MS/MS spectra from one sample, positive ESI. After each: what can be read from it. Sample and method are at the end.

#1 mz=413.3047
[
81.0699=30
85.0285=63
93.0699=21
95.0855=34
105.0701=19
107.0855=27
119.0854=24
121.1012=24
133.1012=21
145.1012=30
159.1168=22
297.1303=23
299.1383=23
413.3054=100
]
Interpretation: Ion formula probably C27H41O3+. It comes off at 313 s.
Fragment ions: 81.0699 C6H9+; 85.0285 C4H5O2+; 93.0699 C7H9+; 95.0855 C7H11+; 105.0701 C8H9+; 107.0855 C8H11+; 119.0854 C9H11+; 121.1012 C9H13+; 145.1012 C11H13+; 159.1168 C12H15+; 413.3054 C27H41O3+ (precursor)

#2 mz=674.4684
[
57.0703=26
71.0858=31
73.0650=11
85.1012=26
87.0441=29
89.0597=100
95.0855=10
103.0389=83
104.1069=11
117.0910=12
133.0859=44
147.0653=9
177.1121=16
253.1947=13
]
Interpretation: [M+NH4]+ of C32H64O13; a weak lead is CCCCCCCCCCOCCOCCOCCOCCOCCOCCOCCOCCOCCOCCOCC(=O)O or something close to it. It comes off at 374 s.
Fragment ions: 57.0703 C4H9+; 71.0858 C5H11+; 73.0650 C4H9O+; 85.1012 C6H13+; 87.0441 C4H7O2+; 89.0597 C4H9O2+; 95.0855 C7H11+; 103.0389 C4H7O3+; 117.0910 C6H13O2+; 147.0653 C6H11O4+; 177.1121 C8H17O4+; 253.1947 C19H25+
Chance of each structure for C32H64O13 [M+NH4]+: 0.62 CCCCCCCCCCOCCOCCOCCOCCOCCOCCOCCOCCOCCOCCOCC(=O)O; 0.38 none of these

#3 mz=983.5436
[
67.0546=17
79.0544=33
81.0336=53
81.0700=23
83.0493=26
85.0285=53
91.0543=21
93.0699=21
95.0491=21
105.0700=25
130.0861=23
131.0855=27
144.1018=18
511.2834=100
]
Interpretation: Low-mass fragments fit 144.1018 C7H14NO2+, 131.0855 C10H11+, 130.0861 C6H12NO2+, 105.0700 C8H9+, 95.0491 C6H7O+, 93.0699 C7H9+, 91.0543 C7H7+, 85.0285 C4H5O2+, 83.0493 C5H7O+, 81.0700 C6H9+, 81.0336 C5H5O+, 79.0544 C6H7+, 67.0546 C5H7+. Possible markers: 91.0543 (benzyl or tropylium). No confident formula. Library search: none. It comes off at 282 s.

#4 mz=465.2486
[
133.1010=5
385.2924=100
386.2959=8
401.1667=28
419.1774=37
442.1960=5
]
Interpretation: [M+Na]+ of C20H42O8S; a weak lead is CCCCCCCCCCCCOCCOCCOCCOCCOS(=O)(=O)O or something close to it. It comes off at 343 s.
Fragment ions: 385.2924 C20H42NaO5+ (loss of SO3)
Chance of each structure for C20H42O8S [M+Na]+: 0.63 CCCCCCCCCCCCOCCOCCOCCOCCOS(=O)(=O)O; 0.37 none of these

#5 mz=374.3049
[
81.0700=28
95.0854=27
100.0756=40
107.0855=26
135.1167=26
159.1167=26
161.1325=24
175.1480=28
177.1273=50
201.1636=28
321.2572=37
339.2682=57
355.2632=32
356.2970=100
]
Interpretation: Ion formula probably C24H40NO2+. It comes off at 307 s.
Fragment ions: 81.0700 C6H9+; 95.0854 C7H11+; 100.0756 C5H10NO+; 107.0855 C8H11+; 135.1167 C10H15+; 159.1167 C12H15+; 161.1325 C12H17+; 175.1480 C13H19+; 177.1273 C12H17O+; 201.1636 C15H21+; 321.2572 C24H33+ (loss of 2 H2O + NH3); 339.2682 C24H35O+ (loss of H2O + NH3)
Chance of each structure: 0.18 CC(CCC(N)=O)C1CCC2C3CC=C4CC(O)CCC4(C)C3CCC12C as [M+H]+; 0.05 CC(CCC(N)=O)C1CCC2C3C(O)CC4CC(O)CCC4(C)C3CCC12C as [M+H-H2O]+; 0.04 CC(CCC(N)=O)C1CCC2C3CC(O)C4CC(O)CCC4(C)C3CCC12C as [M+H-H2O]+ (in silico); 0.73 none of these

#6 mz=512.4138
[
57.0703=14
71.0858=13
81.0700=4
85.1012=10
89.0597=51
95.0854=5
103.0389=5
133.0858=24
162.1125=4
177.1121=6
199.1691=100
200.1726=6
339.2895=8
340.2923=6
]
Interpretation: C26H58NO8+; most likely C26H54O8 as [M+NH4]+. No structure assigned. It comes off at 355 s.
Fragment ions: 57.0703 C4H9+; 71.0858 C5H11+; 81.0700 C6H9+; 85.1012 C6H13+; 89.0597 C4H9O2+; 95.0854 C7H11+; 103.0389 C4H7O3+; 162.1125 C7H16NO3+; 177.1121 C8H17O4+; 199.1691 C12H23O2+
Chance of each structure for C26H54O8 [M+NH4]+: 0.38 Dodecylheptaglycol, CCCCCCCCCCCCOCCOCCOCCOCCOCCOCCOCCO; 0.03 CCCCCCCCCCCCC(O)COCCOCCOCCOCCOCCOCCO; 0.59 none of these

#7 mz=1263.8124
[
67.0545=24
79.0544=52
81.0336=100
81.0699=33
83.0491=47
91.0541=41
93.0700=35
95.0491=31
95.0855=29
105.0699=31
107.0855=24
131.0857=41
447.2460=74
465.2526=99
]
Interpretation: Low-mass fragments fit 131.0857 C10H11+, 107.0855 C8H11+, 105.0699 C8H9+, 95.0855 C7H11+, 95.0491 C6H7O+, 93.0700 C7H9+, 91.0541 C7H7+, 83.0491 C5H7O+, 81.0699 C6H9+, 81.0336 C5H5O+, 79.0544 C6H7+, 67.0545 C5H7+. Possible markers: 91.0541 (benzyl or tropylium). No confident formula. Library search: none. It comes off at 298 s.

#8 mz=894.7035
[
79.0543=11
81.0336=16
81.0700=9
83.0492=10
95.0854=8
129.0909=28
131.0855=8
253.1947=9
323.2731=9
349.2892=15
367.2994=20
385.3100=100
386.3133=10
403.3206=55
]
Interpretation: C52H96NO10+; most likely C26H46O5 as [2M+NH4]+. No structure assigned. Another ion of the same compound would help confirm this. It comes off at 289 s.
Fragment ions: 79.0543 C6H7+; 81.0336 C5H5O+; 81.0700 C6H9+; 83.0492 C5H7O+; 95.0854 C7H11+; 129.0909 C7H13O2+; 131.0855 C10H11+; 253.1947 C19H25+; 323.2731 C24H35+; 349.2892 C26H37+; 367.2994 C26H39O+; 385.3100 C26H41O2+; 403.3206 C26H43O3+

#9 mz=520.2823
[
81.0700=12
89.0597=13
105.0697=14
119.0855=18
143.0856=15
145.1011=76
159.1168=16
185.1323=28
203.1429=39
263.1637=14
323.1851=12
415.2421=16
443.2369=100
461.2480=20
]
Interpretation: Low-mass fragments fit 159.1168 C12H15+, 145.1011 C11H13+, 143.0856 C11H11+, 119.0855 C9H11+, 105.0697 C8H9+, 89.0597 C4H9O2+, 81.0700 C6H9+. Ranked ion formulas (unconfirmed): C27H42N3O5S+ 0.08. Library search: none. It comes off at 294 s.

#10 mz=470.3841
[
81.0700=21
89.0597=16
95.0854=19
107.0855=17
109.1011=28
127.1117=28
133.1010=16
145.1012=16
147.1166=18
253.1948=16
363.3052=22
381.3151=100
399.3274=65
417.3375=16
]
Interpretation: Ion formula probably C27H52NO5+. Class: Steroids and steroid derivatives. It comes off at 299 s.
Fragment ions: 81.0700 C6H9+; 95.0854 C7H11+; 107.0855 C8H11+; 109.1011 C8H13+; 127.1117 C8H15O+; 145.1012 C11H13+; 147.1166 C11H15+; 253.1948 C19H25+; 381.3151 C27H41O+ (loss of H11NO4); 399.3274 C27H43O2+ (loss of H9NO3); 417.3375 C27H45O3+ (loss of 2 H2O + NH3)

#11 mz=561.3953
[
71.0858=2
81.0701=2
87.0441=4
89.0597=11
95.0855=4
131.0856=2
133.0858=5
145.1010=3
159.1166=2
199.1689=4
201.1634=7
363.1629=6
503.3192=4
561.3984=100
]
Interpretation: Low-mass fragments fit 159.1166 C12H15+, 145.1010 C11H13+, 131.0856 C10H11+, 95.0855 C7H11+, 89.0597 C4H9O2+, 87.0441 C4H7O2+, 81.0701 C6H9+, 71.0858 C5H11+. Possible markers: 89.0597 (polyethylene glycol unit). No confident formula. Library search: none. It comes off at 356 s.

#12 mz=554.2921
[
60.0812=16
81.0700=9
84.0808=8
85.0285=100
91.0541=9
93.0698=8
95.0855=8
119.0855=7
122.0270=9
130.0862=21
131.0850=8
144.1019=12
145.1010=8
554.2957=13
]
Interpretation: Ranked ion formulas (unconfirmed): C32H44NO5S+ 0.61. Top candidate: [M+H]+ of C32H43NO5S. If C32H44NO5S+: fragments: 145.1010 C11H13+, 144.1019 C7H14NO2+, 131.0850 C10H11+, 130.0862 C6H12NO2+, 122.0270 C3H8NO2S+, 119.0855 C9H11+, 95.0855 C7H11+, 93.0698 C7H9+, 91.0541 C7H7+, 85.0285 C4H5O2+, 84.0808 C5H10N+, 81.0700 C6H9+, 60.0812 C3H10N+. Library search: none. It comes off at 309 s.

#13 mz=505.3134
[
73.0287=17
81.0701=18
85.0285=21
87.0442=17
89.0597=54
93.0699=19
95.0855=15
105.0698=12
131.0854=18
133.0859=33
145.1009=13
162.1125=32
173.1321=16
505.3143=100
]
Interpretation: C27H46NaO7+; most likely C27H46O7 as [M+Na]+. No structure assigned. A better scan would help confirm this. It comes off at 283 s.
Fragment ions: 73.0287 C3H5O2+; 81.0701 C6H9+; 85.0285 C4H5O2+; 87.0442 C4H7O2+; 93.0699 C7H9+; 95.0855 C7H11+; 105.0698 C8H9+; 131.0854 C10H11+; 145.1009 C11H13+; 173.1321 C13H17+; 505.3143 C27H46NaO7+ (precursor)

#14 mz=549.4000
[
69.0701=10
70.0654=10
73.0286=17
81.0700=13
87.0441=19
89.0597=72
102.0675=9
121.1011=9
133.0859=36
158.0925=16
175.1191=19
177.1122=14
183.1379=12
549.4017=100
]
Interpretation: [M+H]+ of C30H52N4O5; probably Arg-UDCA, CC(CCC(=O)NC(CCCNC(=N)N)C(=O)O)C1CCC2C3C(O)CC4CC(O)CCC4(C)C3CCC12C or a near isomer. Class: Steroids and steroid derivatives. A better scan would help confirm this. It comes off at 291 s.
Fragment ions: 69.0701 C5H9+; 70.0654 C4H8N+; 73.0286 C3H5O2+; 81.0700 C6H9+; 87.0441 C4H7O2+; 121.1011 C9H13+; 158.0925 C6H12N3O2+; 175.1191 C6H15N4O2+; 183.1379 C11H19O2+; 549.4017 C30H53N4O5+ (precursor)
Chance of each structure for C30H52N4O5 [M+H]+: 0.29 Arg-UDCA, CC(CCC(=O)NC(CCCNC(=N)N)C(=O)O)C1CCC2C3C(O)CC4CC(O)CCC4(C)C3CCC12C; 0.03 Arg-HDCA, CC(CCC(=O)NC(CCCNC(=N)N)C(=O)O)C1CCC2C3CC(O)C4CC(O)CCC4(C)C3CCC12C (in silico); 0.68 none of these

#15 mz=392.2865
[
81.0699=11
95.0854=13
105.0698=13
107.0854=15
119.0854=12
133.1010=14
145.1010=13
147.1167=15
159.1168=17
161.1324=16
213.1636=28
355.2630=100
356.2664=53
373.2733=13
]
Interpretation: C24H39O4+; most likely C24H38O4 as [M+H]+. No structure assigned. The selected precursor is its M+1 isotope peak. It comes off at 294 s.

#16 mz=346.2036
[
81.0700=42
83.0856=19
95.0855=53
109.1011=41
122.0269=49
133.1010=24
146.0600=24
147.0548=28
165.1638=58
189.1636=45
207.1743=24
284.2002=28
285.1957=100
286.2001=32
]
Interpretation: Ion formula probably C17H32NO4S+. A better scan would help confirm this. It comes off at 309 s.
Fragment ions: 81.0700 C6H9+; 83.0856 C6H11+; 95.0855 C7H11+; 109.1011 C8H13+; 122.0269 C3H8NO2S+; 146.0600 C9H8NO+; 165.1638 C12H21+; 189.1636 C14H21+; 207.1743 C14H23O+

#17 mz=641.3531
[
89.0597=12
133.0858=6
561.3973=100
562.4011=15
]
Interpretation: C28H58NaO12S+; most likely C28H58O12S as [M+Na]+. No structure assigned. Another ion of the same compound would help confirm this. It comes off at 358 s.
Fragment ions: 89.0597 C4H9O2+; 561.3973 C28H58NaO9+ (loss of SO3)

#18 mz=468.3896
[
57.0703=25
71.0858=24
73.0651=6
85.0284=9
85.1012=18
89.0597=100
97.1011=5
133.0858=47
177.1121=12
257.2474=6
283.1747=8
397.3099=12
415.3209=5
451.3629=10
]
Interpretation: [M+NH4]+ of C24H50O7; a weak lead is Hexaethylene glycol monododecyl ether, CCCCCCCCCCCCOCCOCCOCCOCCOCCOCCO or something close to it. Class: Organooxygen compounds. It comes off at 350 s.
Fragment ions: 57.0703 C4H9+; 71.0858 C5H11+; 73.0651 C4H9O+; 85.0284 C4H5O2+; 85.1012 C6H13+; 97.1011 C7H13+; 257.2474 C16H33O2+; 283.1747 C12H27O7+; 451.3629 C24H51O7+ (loss of NH3)
Chance of each structure for C24H50O7 [M+NH4]+: 0.56 Hexaethylene glycol monododecyl ether, CCCCCCCCCCCCOCCOCCOCCOCCOCCOCCO; 0.44 none of these

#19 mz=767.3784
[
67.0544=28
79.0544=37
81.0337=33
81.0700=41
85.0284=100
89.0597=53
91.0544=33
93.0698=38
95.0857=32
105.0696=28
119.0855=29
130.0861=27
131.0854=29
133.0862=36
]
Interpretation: Low-mass fragments fit 131.0854 C10H11+, 130.0861 C6H12NO2+, 119.0855 C9H11+, 105.0696 C8H9+, 95.0857 C7H11+, 93.0698 C7H9+, 91.0544 C7H7+, 89.0597 C4H9O2+, 85.0284 C4H5O2+, 81.0700 C6H9+, 81.0337 C5H5O+, 79.0544 C6H7+, 67.0544 C5H7+. Possible markers: 91.0544 (benzyl or tropylium), 89.0597 (polyethylene glycol unit). No confident formula. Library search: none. It comes off at 341 s.

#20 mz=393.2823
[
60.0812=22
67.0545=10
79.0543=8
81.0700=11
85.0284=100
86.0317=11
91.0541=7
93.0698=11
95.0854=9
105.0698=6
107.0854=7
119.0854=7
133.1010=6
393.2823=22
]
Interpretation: Low-mass fragments fit 119.0854 C9H11+, 107.0854 C8H11+, 105.0698 C8H9+, 95.0854 C7H11+, 93.0698 C7H9+, 91.0541 C7H7+, 85.0284 C4H5O2+, 81.0700 C6H9+, 79.0543 C6H7+, 67.0545 C5H7+, 60.0812 C3H10N+. Possible markers: 85.0284 (the acylcarnitine marker). No confident formula. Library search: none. It comes off at 348 s.

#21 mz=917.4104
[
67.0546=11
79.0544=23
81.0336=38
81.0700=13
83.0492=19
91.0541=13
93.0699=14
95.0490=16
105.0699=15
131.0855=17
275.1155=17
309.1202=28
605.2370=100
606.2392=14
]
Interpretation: Low-mass fragments fit 131.0855 C10H11+, 105.0699 C8H9+, 95.0490 C6H7O+, 93.0699 C7H9+, 91.0541 C7H7+, 83.0492 C5H7O+, 81.0700 C6H9+, 81.0336 C5H5O+, 79.0544 C6H7+, 67.0546 C5H7+. No confident formula. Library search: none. It comes off at 323 s.

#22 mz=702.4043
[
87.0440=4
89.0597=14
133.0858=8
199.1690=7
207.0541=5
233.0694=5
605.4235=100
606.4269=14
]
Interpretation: Ion formula probably C30H65NNaO13S+. Another ion of the same compound would help confirm this. It comes off at 358 s.
Fragment ions: 87.0440 C4H7O2+; 89.0597 C4H9O2+; 199.1690 C12H23O2+; 605.4235 C30H62NaO10+ (loss of H3NO3S)

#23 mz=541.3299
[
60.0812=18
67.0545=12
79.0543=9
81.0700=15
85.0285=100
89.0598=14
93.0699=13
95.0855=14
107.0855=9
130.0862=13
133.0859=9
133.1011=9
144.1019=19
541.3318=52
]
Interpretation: Ranked ion formulas (unconfirmed): C28H49N2O6S+ 0.63. If C28H49N2O6S+: fragment formulas: 144.1019 C7H14NO2+, 130.0862 C6H12NO2+, 107.0855 C8H11+, 95.0855 C7H11+, 93.0699 C7H9+, 85.0285 C4H5O2+, 81.0700 C6H9+, 79.0543 C6H7+, 67.0545 C5H7+, 60.0812 C3H10N+. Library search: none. It comes off at 332 s.

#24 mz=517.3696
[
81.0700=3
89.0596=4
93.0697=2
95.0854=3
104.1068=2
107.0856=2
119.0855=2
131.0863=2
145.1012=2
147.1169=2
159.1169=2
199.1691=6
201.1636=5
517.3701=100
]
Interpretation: Ion formula probably C26H54NaO8+. Another ion of the same compound would help confirm this. It comes off at 354 s.
Fragment ions: 81.0700 C6H9+; 89.0596 C4H9O2+; 93.0697 C7H9+; 95.0854 C7H11+; 107.0856 C8H11+; 119.0855 C9H11+; 131.0863 C10H11+; 145.1012 C11H13+; 147.1169 C11H15+; 159.1169 C12H15+; 199.1691 C12H23O2+; 201.1636 C15H21+; 517.3701 C26H54NaO8+ (precursor)

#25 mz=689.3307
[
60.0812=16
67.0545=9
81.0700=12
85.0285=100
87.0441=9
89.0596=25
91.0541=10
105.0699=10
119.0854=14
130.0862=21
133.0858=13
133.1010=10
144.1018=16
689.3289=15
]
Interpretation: Low-mass fragments fit 144.1018 C7H14NO2+, 130.0862 C6H12NO2+, 119.0854 C9H11+, 105.0699 C8H9+, 91.0541 C7H7+, 89.0596 C4H9O2+, 87.0441 C4H7O2+, 85.0285 C4H5O2+, 81.0700 C6H9+, 67.0545 C5H7+, 60.0812 C3H10N+. Possible markers: 89.0596 (polyethylene glycol unit), 85.0285 (the acylcarnitine marker). No confident formula. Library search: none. It comes off at 301 s.

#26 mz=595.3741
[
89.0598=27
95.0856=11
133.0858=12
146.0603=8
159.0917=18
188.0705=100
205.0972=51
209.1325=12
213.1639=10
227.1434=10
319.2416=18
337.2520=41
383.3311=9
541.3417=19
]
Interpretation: Ion formula probably C35H51N2O6+. A better scan would help confirm this. It comes off at 314 s.
Fragment ions: 95.0856 C7H11+; 146.0603 C9H8NO+; 159.0917 C10H11N2+; 188.0705 C11H10NO2+; 205.0972 C11H13N2O2+; 209.1325 C16H17+; 213.1639 C16H21+; 227.1434 C16H19O+; 319.2416 C24H31+; 337.2520 C24H33O+; 383.3311 C27H43O+; 541.3417 C35H45N2O3+ (loss of 3 H2O)

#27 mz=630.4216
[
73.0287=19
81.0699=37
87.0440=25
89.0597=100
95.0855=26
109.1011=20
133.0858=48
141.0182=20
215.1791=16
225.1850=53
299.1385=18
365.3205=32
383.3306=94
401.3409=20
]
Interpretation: C33H60NO10+; most likely C33H56O10 as [M+NH4]+. No structure assigned. It comes off at 302 s.
Fragment ions: 73.0287 C3H5O2+; 81.0699 C6H9+; 87.0440 C4H7O2+; 89.0597 C4H9O2+; 95.0855 C7H11+; 109.1011 C8H13+; 141.0182 C6H5O4+; 215.1791 C16H23+; 225.1850 C14H25O2+; 401.3409 C27H45O2+

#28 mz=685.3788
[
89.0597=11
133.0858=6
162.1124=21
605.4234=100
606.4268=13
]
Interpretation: C30H62NaO13S+; most likely C30H62O13S as [M+Na]+. No structure assigned. It comes off at 358 s.
Fragment ions: 89.0597 C4H9O2+; 605.4234 C30H62NaO10+ (loss of SO3)
Chance of each structure for C30H62O13S [M+Na]+: 0.48 CCCCCCCCCCCCOCCOCCOCCOCCOCCOCCOCCOCCOCCOS(=O)(=O)O; 0.52 none of these

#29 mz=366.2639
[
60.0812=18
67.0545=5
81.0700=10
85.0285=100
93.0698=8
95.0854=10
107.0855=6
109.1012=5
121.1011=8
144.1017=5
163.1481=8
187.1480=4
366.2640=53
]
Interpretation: A weak lead: CAR 14:3, C21H35NO4, [M+H]+. It comes off at 336 s.
Fragment ions: 60.0812 C3H10N+; 67.0545 C5H7+; 81.0700 C6H9+; 85.0285 C4H5O2+; 93.0698 C7H9+; 95.0854 C7H11+; 107.0855 C8H11+; 109.1012 C8H13+; 121.1011 C9H13+; 144.1017 C7H14NO2+; 163.1481 C12H19+; 187.1480 C14H19+; 366.2640 C21H36NO4+ (precursor)

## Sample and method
Organism or sample type: Homo sapiens
Instrument: Q Exactive
Study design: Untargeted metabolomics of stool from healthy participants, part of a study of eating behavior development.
Run details: extract: ethanol-water (9:1); method: C18 RP-UHPLC, Q Exactive, positive mode; clinical group: healthy; material: stool
Data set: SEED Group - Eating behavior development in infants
